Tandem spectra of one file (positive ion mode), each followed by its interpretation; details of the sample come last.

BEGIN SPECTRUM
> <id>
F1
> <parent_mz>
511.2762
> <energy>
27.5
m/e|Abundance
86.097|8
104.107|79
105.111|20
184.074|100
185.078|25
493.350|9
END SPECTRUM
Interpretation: Small ions: 104.107 C5H14NO+, 86.097 C5H12N+. Often a marker: 104.107 (choline); isomers are possible. No confident formula. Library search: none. The spectrum may be mixed. tR 217 s.

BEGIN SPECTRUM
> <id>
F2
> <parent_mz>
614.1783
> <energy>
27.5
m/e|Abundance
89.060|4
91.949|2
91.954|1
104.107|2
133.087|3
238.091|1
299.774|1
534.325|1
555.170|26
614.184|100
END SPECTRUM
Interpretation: Small ions: 104.107 C5H14NO+, 89.060 C4H9O2+. No confident formula. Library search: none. tR 219 s.

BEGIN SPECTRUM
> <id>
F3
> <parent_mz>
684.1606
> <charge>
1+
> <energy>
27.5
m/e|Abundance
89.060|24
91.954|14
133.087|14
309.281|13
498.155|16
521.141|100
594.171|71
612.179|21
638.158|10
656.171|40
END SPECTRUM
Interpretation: Mass differences fit CO to 656.171. Small ions: 133.087 C6H13O3+, 89.060 C4H9O2+. Often a marker: 89.060 (polyethylene glycol unit); isomers are possible. Formula candidates: C22H38NO21S+ (score 0.22, explains 71%). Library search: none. tR 219 s.

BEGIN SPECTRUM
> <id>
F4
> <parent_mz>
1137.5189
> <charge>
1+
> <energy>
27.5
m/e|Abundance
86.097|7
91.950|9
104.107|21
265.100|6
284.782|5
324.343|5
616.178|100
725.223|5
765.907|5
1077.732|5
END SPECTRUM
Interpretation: Small ions: 104.107 C5H14NO+, 86.097 C5H12N+. Often a marker: 104.107 (choline); isomers are possible. No confident formula. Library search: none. tR 219 s.

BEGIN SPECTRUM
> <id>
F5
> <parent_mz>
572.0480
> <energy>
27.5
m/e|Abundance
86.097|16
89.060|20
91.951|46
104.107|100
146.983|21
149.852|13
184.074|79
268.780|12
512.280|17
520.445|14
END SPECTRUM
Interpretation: Small ions: 104.107 C5H14NO+, 89.060 C4H9O2+, 86.097 C5H12N+. Often a marker: 104.107 (choline), 89.060 (polyethylene glycol unit); isomers are possible. No confident formula. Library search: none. The spectrum may be mixed. tR 219 s.

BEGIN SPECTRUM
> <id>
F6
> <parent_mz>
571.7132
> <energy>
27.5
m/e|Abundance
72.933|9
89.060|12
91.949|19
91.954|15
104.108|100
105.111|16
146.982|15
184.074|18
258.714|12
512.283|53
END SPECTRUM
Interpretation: Small ions: 104.108 C5H14NO+, 89.060 C4H9O2+. Often a marker: 104.108 (choline); isomers are possible. No confident formula. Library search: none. The spectrum may be mixed. tR 219 s.

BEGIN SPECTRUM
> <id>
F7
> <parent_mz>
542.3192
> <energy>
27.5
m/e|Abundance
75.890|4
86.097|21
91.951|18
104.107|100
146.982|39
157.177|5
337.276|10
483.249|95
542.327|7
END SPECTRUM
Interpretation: C26H50NNaO7P+; most likely C26H50NO7P as [M+Na]+. No structure assigned. Confidence 0.98. tR 219 s.
Fragment ions: 86.097 C5H12N+; 104.107 C5H14NO+; 146.982 C2H5NaO4P+; 337.276 C21H37O3+; 483.249 C23H41NaO7P+ (C3H9N lost); 542.327 C26H50NNaO7P+ (precursor)

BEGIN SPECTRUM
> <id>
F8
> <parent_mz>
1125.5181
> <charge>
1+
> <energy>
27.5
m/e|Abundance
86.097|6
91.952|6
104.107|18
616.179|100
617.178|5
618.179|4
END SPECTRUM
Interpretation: Small ions: 104.107 C5H14NO+, 86.097 C5H12N+. Often a marker: 104.107 (choline); isomers are possible. No confident formula. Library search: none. tR 222 s.

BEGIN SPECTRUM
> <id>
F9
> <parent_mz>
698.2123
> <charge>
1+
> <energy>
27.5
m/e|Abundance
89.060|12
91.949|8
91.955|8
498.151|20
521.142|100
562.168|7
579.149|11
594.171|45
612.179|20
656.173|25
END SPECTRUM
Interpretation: Small ions: 89.060 C4H9O2+. No confident formula. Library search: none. tR 223 s.

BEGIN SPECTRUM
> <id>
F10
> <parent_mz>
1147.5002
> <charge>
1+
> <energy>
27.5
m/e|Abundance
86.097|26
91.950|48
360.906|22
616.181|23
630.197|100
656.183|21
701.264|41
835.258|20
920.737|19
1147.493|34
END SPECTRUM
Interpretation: Small ions: 86.097 C5H12N+. Often a marker: 86.097 (leucine or isoleucine immonium); isomers are possible. No confident formula. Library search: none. tR 223 s.

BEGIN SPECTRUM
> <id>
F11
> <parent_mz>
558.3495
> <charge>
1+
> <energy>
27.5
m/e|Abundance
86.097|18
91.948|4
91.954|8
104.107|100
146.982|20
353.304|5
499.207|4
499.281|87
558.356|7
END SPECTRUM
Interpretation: A weak lead: LPC 19:1, C27H54NO7P, [M+Na]+. Confidence 0.94. tR 225 s.
Fragment ions: 86.097 C5H12N+; 104.107 C5H14NO+; 146.982 C2H5NaO4P+; 499.281 C24H45NaO7P+ (C3H9N lost); 558.356 C27H54NNaO7P+ (precursor)

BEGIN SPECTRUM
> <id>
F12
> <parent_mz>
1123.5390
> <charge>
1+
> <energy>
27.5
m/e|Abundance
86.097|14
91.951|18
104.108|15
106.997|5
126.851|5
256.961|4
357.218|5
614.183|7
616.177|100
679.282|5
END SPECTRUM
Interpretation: Small ions: 104.108 C5H14NO+, 86.097 C5H12N+. No confident formula. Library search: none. tR 225 s.

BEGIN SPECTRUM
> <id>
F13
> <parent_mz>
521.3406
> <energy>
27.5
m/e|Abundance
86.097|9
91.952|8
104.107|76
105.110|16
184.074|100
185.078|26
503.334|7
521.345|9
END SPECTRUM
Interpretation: Probably LPC 18:2, C26H50NO7P, as [M+H]+. What was isolated is the M+1 isotope of that ion. Confidence 0.74. tR 226 s.

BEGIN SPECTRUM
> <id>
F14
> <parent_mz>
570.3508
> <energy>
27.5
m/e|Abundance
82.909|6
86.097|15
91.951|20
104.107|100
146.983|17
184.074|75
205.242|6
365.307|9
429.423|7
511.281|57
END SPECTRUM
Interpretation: A weak lead: LPC 20:2, C28H54NO7P, [M+Na]+. This scan alone may not settle the call. Confidence 0.51. tR 227 s.
Fragment ions: 86.097 C5H12N+; 104.107 C5H14NO+; 146.983 C2H5NaO4P+; 511.281 C25H45NaO7P+ (C3H9N lost)

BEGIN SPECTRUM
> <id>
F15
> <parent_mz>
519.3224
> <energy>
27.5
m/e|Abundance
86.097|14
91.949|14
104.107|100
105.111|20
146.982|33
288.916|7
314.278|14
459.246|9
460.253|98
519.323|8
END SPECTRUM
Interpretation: A weak lead: LPC 16:0, C24H50NO7P, [M+Na]+. What was isolated is the M+1 isotope of that ion. Confidence 0.59. tR 228 s.

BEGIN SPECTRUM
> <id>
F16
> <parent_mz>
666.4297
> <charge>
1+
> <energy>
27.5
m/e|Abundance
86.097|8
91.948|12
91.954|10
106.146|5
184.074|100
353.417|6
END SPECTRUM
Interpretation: Ion formula probably C33H65NO10P+. Confidence 0.51. tR 228 s.
Fragment ions: 86.097 C5H12N+; 184.074 C5H15NO4P+; 353.417 C25H53+

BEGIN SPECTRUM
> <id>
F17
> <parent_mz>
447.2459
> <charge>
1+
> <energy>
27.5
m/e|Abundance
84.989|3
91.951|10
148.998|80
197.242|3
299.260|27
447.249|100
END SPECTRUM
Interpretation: Ion formula probably C20H41NaO7P+. Confidence 0.69. tR 228 s.
Fragment ions: 84.989 CH2NaO3+; 148.998 C2H7NaO4P+; 299.260 C18H35O3+; 447.249 C20H41NaO7P+ (precursor)
Possible structures for C20H41O7P [M+Na]+ (probability): CCC(C)CCCCCCCCCCC(=O)OCC(O)COP(=O)(OC)OC 0.10; COP(=O)(OC)OCC(O)COC(=O)CCCCCCCCCCCC(C)C 0.05; other 0.85

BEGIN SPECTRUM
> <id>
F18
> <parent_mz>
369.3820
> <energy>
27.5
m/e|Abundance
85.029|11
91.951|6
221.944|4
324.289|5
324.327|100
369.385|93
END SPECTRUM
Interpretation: Ion formula probably C23H49N2O+. Confidence 0.80. tR 228 s.
Fragment ions: 324.327 C21H42NO+ (C2H7N lost); 369.385 C23H49N2O+ (precursor)
Possible structures for C23H48N2O [M+H]+ (probability): Stearamidopropyl dimethylamine, CCCCCCCCCCCCCCCCCC(=O)NCCCN(C)C 0.12; N-[3-(dimethylamino)propyl]-16-methylheptadecanamide, CC(C)CCCCCCCCCCCCCCC(=O)NCCCN(C)C 0.08; other 0.80

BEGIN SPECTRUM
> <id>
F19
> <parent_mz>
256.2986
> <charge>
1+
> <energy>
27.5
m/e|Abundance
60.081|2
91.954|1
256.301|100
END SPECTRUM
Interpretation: Likely Trimethyltetradecylammonium, CCCCCCCCCCCCCC[N+](C)(C)C or a close isomer (C17H38N, [M]+). Confidence 0.84. tR 228 s.
Fragment ions: 60.081 C3H10N+; 256.301 C17H38N+ (precursor)
Possible structures for C17H38N [M]+ (probability): Trimethyltetradecylammonium, CCCCCCCCCCCCCC[N+](C)(C)C 0.46; other 0.54

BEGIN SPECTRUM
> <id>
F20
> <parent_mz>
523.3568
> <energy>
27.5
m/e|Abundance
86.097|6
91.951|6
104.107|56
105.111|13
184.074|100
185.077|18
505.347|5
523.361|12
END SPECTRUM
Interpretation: Composition C26H53NO7P+; not identified further. Likely class: Glycerophospholipids. What was isolated is the M+1 isotope of that ion. Confidence 0.98. tR 230 s.

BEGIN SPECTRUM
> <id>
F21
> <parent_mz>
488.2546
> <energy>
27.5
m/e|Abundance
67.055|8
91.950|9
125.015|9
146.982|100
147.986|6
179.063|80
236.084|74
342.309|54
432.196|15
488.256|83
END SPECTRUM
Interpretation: Small ions: 67.055 C5H7+. No confident formula. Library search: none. The spectrum may be mixed. tR 230 s.

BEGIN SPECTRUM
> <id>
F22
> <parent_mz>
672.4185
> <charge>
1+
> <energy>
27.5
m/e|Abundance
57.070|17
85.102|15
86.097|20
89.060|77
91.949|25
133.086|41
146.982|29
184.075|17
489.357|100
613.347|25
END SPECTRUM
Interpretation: A weak lead: PC 25:1;O, C33H64NO9P, [M+Na]+. Confidence 0.65. tR 233 s.
Fragment ions: 57.070 C4H9+; 85.102 C6H13+; 86.097 C5H12N+; 146.982 C2H5NaO4P+; 613.347 C30H55NaO9P+ (C3H9N lost)

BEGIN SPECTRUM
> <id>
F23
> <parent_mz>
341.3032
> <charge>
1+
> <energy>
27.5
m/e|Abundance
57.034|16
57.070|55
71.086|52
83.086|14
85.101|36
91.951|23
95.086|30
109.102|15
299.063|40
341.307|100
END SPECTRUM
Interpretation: Probably MG 18:0, C21H42O4, as [M+H-H2O]+. Confidence 0.72. tR 233 s.
Fragment ions: 57.034 C3H5O+; 57.070 C4H9+; 71.086 C5H11+; 83.086 C6H11+; 85.101 C6H13+; 95.086 C7H11+; 109.102 C8H13+; 341.307 C21H41O3+ (precursor)

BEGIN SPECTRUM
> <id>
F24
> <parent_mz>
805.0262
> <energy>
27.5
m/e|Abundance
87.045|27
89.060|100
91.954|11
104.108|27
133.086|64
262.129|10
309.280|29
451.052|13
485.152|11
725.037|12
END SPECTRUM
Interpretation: Small ions: 104.108 C5H14NO+, 89.060 C4H9O2+, 87.045 C4H7O2+. Often a marker: 104.108 (choline), 89.060 (polyethylene glycol unit); isomers are possible. No confident formula. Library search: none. The spectrum may be mixed. tR 233 s.

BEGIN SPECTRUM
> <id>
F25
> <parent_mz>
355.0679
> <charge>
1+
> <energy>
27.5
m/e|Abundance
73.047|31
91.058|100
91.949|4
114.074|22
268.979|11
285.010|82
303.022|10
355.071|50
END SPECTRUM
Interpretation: Reads as siloxane background ion. Confidence 0.95. tR 233 s.

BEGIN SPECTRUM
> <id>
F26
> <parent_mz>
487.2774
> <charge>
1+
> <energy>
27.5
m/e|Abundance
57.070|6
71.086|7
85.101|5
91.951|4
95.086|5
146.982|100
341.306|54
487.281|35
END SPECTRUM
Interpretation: C23H45NaO7P+; most likely C23H45O7P as [M+Na]+. No structure assigned. Confidence 0.87. tR 235 s.
Fragment ions: 57.070 C4H9+; 71.086 C5H11+; 85.101 C6H13+; 95.086 C7H11+; 146.982 C2H5NaO4P+; 341.306 C21H41O3+; 487.281 C23H45NaO7P+ (precursor)
Possible structures for C23H45O7P [M+Na]+ (probability): CCCCCCCCCCCCCCCCCC(=O)OCC(O)COP1(=O)OCCO1 (in silico) 0.19; other 0.81

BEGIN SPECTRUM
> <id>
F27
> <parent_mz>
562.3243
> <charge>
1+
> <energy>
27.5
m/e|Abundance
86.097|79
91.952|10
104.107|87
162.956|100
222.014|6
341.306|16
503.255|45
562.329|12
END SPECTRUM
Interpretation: Probably LPC 18:0, C26H54NO7P, as [M+K]+. Confidence 0.77. tR 235 s.
Fragment ions: 86.097 C5H12N+; 104.107 C5H14NO+; 162.956 C2H5KO4P+; 341.306 C21H41O3+; 503.255 C23H45KO7P+ (C3H9N lost); 562.329 C26H54KNO7P+ (precursor)

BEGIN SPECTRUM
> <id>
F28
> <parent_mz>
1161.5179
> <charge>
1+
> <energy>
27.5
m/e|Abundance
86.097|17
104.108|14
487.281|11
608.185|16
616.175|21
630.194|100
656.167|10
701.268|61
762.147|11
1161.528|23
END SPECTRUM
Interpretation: Small ions: 104.108 C5H14NO+, 86.097 C5H12N+. Often a marker: 86.097 (leucine or isoleucine immonium); isomers are possible. No confident formula. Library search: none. tR 235 s.

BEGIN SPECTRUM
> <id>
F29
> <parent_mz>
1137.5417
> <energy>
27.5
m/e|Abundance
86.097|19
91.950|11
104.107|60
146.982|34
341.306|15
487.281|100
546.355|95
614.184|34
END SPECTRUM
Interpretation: Small ions: 104.107 C5H14NO+, 86.097 C5H12N+. Often a marker: 104.107 (choline), 86.097 (leucine or isoleucine immonium); isomers are possible. No confident formula. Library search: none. The spectrum may be mixed. tR 235 s.

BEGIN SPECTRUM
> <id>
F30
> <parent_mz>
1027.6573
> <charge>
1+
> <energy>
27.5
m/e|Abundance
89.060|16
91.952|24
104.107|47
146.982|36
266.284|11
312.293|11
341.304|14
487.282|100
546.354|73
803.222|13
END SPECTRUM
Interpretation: Small ions: 104.107 C5H14NO+, 89.060 C4H9O2+. Often a marker: 104.107 (choline), 89.060 (polyethylene glycol unit); isomers are possible. No confident formula. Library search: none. tR 235 s.

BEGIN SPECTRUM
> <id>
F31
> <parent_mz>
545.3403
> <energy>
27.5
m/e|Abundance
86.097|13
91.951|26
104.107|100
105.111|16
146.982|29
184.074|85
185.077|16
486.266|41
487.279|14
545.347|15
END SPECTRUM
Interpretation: [M+Na]+ of LPC 18:1, C26H52NO7P. What was isolated is the M+1 isotope of that ion. Confidence 0.92. tR 236 s.

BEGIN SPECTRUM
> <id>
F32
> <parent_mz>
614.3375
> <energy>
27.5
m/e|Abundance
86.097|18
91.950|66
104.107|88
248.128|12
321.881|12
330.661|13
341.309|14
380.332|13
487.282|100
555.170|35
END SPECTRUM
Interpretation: Small ions: 104.107 C5H14NO+, 86.097 C5H12N+. Often a marker: 104.107 (choline), 86.097 (leucine or isoleucine immonium); isomers are possible. No confident formula. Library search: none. tR 238 s.

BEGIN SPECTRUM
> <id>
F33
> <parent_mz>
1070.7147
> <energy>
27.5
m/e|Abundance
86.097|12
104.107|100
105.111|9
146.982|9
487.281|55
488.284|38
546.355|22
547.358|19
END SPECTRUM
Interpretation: Composition C52H108N2NaO14P2+; not identified further. What was isolated is the M+1 isotope of that ion. Confidence 0.97. tR 239 s.

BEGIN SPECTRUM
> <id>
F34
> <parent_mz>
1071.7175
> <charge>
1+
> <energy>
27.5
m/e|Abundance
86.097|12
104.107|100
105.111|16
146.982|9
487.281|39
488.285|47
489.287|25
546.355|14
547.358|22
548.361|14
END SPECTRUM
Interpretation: Ion formula probably C52H108N2NaO14P2+. What was isolated is the M+2 isotope of that ion. Confidence 0.68. tR 239 s.

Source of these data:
Species: Mus musculus
Mass spectrometer: Thermo Q Exactive Orbitrap
Study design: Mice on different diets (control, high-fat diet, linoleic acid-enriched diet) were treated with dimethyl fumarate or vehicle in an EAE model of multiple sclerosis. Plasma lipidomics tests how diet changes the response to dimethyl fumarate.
Sample metadata: material: blood plasma; medium: high-fat diet; treatment: vehicle; sample source: Plasma; diet: HFD
Project: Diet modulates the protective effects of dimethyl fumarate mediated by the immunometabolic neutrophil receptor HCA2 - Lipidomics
